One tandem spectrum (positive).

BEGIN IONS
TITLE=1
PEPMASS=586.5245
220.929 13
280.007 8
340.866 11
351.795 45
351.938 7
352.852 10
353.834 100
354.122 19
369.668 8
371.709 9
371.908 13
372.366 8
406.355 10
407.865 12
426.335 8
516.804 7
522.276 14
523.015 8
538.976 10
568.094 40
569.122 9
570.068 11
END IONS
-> Likely inorganic or metal-containing ion. (p = 0.65). RT = 2.4 min

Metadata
Organism or sample type: Fungi
Instrument: amaZon X
Preparation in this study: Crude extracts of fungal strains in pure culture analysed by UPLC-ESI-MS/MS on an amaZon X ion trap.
Material: crude extract of pure fungal culture
Setting: root endosphere isolate
Method: UPLC-ESI-MS/MS, amaZon X
Title: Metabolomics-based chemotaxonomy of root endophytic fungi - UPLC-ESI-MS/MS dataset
